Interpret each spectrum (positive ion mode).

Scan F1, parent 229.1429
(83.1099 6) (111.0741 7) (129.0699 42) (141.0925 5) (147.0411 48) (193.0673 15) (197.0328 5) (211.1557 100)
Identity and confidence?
Tentative composition C12H21O4+. This scan alone may not settle the call. Some main peaks are unassigned, so the spectrum may be mixed. Retention time: 1174 s.

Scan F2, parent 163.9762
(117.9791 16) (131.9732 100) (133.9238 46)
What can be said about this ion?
Reads as inorganic or metal-containing ion. This scan alone may not settle the call. Retention time: 1168 s.

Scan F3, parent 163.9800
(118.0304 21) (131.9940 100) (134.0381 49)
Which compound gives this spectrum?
Reads as inorganic or metal-containing ion. This scan alone may not settle the call. Retention time: 1167 s.

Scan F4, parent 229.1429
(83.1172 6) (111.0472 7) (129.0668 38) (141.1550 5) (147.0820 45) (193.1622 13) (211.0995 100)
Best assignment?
Tentative composition C12H21O4+. This scan alone may not settle the call. Some main peaks are unassigned, so the spectrum may be mixed. Retention time: 1169 s.

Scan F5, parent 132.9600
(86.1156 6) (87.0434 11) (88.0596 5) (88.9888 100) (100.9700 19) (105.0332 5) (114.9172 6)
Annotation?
Reads as inorganic or metal-containing ion. This scan alone may not settle the call. Retention time: 1172 s.

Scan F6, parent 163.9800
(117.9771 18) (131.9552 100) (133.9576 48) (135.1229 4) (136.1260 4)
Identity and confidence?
Reads as inorganic or metal-containing ion. This scan alone may not settle the call. Retention time: 1171 s.

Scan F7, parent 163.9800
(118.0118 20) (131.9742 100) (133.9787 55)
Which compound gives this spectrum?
Reads as inorganic or metal-containing ion. This scan alone may not settle the call. Retention time: 1173 s.

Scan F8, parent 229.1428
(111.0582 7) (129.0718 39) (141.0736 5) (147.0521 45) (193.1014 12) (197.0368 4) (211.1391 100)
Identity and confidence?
Composition C12H21O4+; not identified further. This scan alone may not settle the call. Some main peaks are unassigned, so the spectrum may be mixed. Retention time: 1167 s.

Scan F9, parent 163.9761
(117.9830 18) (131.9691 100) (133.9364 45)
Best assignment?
Reads as inorganic or metal-containing ion. This scan alone may not settle the call. Retention time: 1170 s.

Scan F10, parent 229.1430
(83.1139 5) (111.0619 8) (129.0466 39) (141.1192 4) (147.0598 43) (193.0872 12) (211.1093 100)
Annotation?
Tentative composition C12H21O4+. This scan alone may not settle the call. Some main peaks are unassigned, so the spectrum may be mixed. Retention time: 1168 s.

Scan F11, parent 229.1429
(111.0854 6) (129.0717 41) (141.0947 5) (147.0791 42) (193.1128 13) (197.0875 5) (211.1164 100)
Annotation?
Tentative composition C12H21O4+. This scan alone may not settle the call. Some main peaks are unassigned, so the spectrum may be mixed. Retention time: 1171 s.

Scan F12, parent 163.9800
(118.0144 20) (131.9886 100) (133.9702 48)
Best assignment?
Probably not a sample metabolite as such: chromium adduct ion, CrC5H6NO2+. This scan alone may not settle the call. Retention time: 1169 s.

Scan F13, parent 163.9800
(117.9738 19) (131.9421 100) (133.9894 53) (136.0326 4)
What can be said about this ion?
Reads as inorganic or metal-containing ion. This scan alone may not settle the call. Retention time: 1172 s.

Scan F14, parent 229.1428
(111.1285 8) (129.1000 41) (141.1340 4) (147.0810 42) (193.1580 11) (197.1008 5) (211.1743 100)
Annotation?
Tentative composition C12H21O4+. This scan alone may not settle the call. Some main peaks are unassigned, so the spectrum may be mixed. Retention time: 1172 s.

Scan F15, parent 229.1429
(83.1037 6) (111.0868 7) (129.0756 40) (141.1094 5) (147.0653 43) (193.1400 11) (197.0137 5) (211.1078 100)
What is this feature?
Tentative composition C12H21O4+. This scan alone may not settle the call. Some main peaks are unassigned, so the spectrum may be mixed. Retention time: 1170 s.

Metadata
Organism: Homo sapiens
Acquired on: LTQ Orbitrap Velos (Thermo Scientific)
Material: maternal plasma
Data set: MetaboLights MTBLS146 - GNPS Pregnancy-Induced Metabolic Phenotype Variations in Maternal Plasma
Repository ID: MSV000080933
